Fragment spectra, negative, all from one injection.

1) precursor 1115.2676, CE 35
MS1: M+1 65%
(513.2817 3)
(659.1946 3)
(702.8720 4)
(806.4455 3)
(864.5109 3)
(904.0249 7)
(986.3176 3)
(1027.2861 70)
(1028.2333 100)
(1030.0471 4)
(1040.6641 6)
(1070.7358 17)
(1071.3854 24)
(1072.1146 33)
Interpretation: Tentative composition C54H51O26-. This ion alone may not settle the call. RT = 60.3 min

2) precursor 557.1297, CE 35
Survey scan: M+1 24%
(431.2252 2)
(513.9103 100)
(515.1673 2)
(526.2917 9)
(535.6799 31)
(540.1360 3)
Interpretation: Tentative composition C27H25O13-. A better scan would help confirm this. Some main peaks are unassigned, so the spectrum may be mixed. RT = 60.3 min

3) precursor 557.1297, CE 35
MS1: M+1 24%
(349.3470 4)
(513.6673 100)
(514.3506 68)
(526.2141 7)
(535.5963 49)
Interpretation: Tentative composition C27H25O13-. A better scan would help confirm this. Some main peaks are unassigned, so the spectrum may be mixed. RT = 60.4 min

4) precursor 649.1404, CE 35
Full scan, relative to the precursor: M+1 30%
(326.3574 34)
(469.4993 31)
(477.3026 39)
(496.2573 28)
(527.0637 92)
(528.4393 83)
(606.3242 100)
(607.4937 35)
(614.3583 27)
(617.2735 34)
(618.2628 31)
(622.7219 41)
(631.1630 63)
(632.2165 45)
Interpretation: Tentative composition C29H29O17-. Some main peaks are unassigned, so the spectrum may be mixed. RT = 60.4 min

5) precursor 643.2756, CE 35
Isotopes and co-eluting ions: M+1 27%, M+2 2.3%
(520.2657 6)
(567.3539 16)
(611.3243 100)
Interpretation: Tentative composition C35H39N4O8-. A better scan would help confirm this. Some main peaks are unassigned, so the spectrum may be mixed. RT = 60.6 min

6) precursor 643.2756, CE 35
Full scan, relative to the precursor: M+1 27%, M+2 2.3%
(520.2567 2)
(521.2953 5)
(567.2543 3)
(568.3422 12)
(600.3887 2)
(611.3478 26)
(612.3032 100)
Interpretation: Tentative composition C35H39N4O8-. A better scan would help confirm this. Some main peaks are unassigned, so the spectrum may be mixed. RT = 60.6 min

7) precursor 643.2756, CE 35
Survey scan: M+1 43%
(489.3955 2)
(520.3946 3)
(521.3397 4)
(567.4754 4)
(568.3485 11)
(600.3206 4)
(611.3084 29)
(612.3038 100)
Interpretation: Tentative composition C35H39N4O8-. A better scan would help confirm this. Some main peaks are unassigned, so the spectrum may be mixed. RT = 60.7 min

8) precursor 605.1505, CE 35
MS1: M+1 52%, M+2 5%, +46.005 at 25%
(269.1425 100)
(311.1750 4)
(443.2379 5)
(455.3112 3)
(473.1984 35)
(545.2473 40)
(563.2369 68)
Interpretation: Ion formula C28H29O15-; adduct and structure open. A better scan would help confirm this. Some main peaks are unassigned, so the spectrum may be mixed. RT = 60.7 min

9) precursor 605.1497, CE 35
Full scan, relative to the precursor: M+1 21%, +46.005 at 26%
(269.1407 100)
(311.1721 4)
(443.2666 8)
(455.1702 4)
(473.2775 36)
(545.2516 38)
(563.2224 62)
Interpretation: Ion formula C28H29O15-; adduct and structure open. A better scan would help confirm this. Some main peaks are unassigned, so the spectrum may be mixed. RT = 60.8 min

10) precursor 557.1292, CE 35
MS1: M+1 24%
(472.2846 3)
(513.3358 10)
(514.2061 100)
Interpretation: Tentative composition C27H25O13-. A better scan would help confirm this. Some main peaks are unassigned, so the spectrum may be mixed. RT = 61.1 min

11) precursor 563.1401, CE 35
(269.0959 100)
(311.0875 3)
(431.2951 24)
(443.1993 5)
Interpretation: Tentative composition C26H27O14-. A better scan would help confirm this. The spectrum may be mixed. RT = 61.1 min

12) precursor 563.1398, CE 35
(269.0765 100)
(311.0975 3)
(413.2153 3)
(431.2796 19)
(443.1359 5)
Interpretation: Ion formula C26H27O14-; adduct and structure open. Some main peaks are unassigned, so the spectrum may be mixed. The spectrum may be mixed. RT = 61.1 min

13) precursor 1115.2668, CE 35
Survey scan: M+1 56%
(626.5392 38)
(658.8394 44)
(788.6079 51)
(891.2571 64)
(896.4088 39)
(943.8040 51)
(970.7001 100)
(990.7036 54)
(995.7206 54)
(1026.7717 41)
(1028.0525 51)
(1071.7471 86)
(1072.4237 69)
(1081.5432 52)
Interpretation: Tentative composition C54H51O26-. This ion alone may not settle the call. Some main peaks are unassigned, so the spectrum may be mixed. RT = 61.1 min

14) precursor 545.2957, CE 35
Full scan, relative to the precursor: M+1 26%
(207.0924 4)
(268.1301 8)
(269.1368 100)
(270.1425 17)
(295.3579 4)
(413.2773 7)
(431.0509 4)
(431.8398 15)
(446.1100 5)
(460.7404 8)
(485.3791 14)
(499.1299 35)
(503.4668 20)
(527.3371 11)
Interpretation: Tentative composition C27H45O11-. RT = 61.1 min

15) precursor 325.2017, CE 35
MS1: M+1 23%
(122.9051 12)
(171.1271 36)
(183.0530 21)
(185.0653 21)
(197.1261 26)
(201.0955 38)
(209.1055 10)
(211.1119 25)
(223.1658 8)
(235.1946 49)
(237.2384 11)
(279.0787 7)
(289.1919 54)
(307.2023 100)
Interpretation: Tentative composition C18H29O5-. Some main peaks are unassigned, so the spectrum may be mixed. RT = 61.2 min

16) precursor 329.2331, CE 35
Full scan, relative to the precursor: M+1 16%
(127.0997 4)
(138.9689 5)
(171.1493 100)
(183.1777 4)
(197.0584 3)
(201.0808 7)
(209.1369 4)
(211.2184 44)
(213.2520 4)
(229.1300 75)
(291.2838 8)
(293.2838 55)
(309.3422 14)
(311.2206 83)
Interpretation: Tentative composition C18H33O5-. Some main peaks are unassigned, so the spectrum may be mixed. RT = 61.3 min

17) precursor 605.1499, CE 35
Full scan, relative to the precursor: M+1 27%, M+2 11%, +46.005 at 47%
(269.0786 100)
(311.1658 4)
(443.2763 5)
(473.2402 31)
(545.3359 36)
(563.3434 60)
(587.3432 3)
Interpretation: Tentative composition C28H29O15-. A better scan would help confirm this. Some main peaks are unassigned, so the spectrum may be mixed. RT = 61.3 min

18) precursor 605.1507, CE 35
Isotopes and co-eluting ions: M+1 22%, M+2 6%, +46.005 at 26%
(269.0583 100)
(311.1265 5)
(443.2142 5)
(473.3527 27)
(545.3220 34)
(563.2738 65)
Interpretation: Ion formula C28H29O15-; adduct and structure open. A better scan would help confirm this. Some main peaks are unassigned, so the spectrum may be mixed. RT = 61.4 min

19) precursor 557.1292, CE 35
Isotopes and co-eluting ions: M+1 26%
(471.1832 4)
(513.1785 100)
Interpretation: Tentative composition C27H25O13-. A better scan would help confirm this. Some main peaks are unassigned, so the spectrum may be mixed. RT = 61.4 min

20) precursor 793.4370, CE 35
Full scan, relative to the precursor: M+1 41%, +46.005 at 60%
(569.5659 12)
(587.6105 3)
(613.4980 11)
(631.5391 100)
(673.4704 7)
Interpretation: Tentative composition C42H65O14-. Some main peaks are unassigned, so the spectrum may be mixed. RT = 61.4 min

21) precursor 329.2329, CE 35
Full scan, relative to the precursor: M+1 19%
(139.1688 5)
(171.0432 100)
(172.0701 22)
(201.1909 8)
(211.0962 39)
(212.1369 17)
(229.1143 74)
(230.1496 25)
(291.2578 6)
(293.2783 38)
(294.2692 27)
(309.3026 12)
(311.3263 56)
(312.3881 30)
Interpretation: Tentative composition C18H33O5-. A better scan would help confirm this. Some main peaks are unassigned, so the spectrum may be mixed. RT = 61.4 min

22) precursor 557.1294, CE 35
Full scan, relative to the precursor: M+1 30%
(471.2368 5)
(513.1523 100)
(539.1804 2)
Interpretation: Tentative composition C27H25O13-. A better scan would help confirm this. Some main peaks are unassigned, so the spectrum may be mixed. RT = 61.5 min

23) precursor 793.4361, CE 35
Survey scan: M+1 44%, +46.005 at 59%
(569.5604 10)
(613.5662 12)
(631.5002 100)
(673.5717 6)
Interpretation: Tentative composition C42H65O14-. This ion alone may not settle the call. Some main peaks are unassigned, so the spectrum may be mixed. RT = 61.5 min

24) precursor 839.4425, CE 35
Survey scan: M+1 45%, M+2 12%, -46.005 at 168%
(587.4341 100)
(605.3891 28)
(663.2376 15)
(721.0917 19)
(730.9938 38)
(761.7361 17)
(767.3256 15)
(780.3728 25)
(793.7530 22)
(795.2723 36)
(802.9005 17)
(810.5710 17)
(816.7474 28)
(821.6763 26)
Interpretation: Tentative composition C43H67O16-. Some main peaks are unassigned, so the spectrum may be mixed. RT = 61.5 min

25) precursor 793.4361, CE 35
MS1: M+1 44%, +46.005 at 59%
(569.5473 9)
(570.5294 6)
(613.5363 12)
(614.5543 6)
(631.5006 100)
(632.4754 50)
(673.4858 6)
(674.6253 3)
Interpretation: Tentative composition C42H65O14-. This ion alone may not settle the call. Some main peaks are unassigned, so the spectrum may be mixed. RT = 61.5 min

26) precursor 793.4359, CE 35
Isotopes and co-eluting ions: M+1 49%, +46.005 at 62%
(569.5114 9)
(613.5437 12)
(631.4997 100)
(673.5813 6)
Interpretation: Tentative composition C42H65O14-. This ion alone may not settle the call. Some main peaks are unassigned, so the spectrum may be mixed. RT = 61.5 min

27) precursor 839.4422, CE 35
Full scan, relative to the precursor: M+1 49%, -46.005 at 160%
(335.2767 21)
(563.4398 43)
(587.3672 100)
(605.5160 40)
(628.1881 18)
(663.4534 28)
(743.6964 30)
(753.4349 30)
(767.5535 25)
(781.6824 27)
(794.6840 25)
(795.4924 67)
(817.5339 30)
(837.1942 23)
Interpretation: Tentative composition C43H67O16-. A better scan would help confirm this. Some main peaks are unassigned, so the spectrum may be mixed. RT = 61.5 min

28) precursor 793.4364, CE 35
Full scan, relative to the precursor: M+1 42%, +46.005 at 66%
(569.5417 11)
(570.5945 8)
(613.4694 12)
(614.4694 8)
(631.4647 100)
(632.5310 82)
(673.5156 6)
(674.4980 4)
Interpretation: Tentative composition C42H65O14-. This ion alone may not settle the call. Some main peaks are unassigned, so the spectrum may be mixed. RT = 61.6 min

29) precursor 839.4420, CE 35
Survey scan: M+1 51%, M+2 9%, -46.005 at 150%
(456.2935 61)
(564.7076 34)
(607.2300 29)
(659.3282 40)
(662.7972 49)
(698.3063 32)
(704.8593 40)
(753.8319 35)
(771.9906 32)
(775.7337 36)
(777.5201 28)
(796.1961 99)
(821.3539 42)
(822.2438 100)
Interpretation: Tentative composition C43H67O16-. A better scan would help confirm this. Some main peaks are unassigned, so the spectrum may be mixed. RT = 61.6 min

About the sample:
Listed for the study as a whole: Petroselinum crispum, blank sample
Mass spectrometer: LTQ-FT (Thermo Fisher Scientific)
This injection: cultivar: Paramount; tissue: shoot; treatment: cultivation shelf grown, 34S labeled
Project: LC-MS analysis of parsley
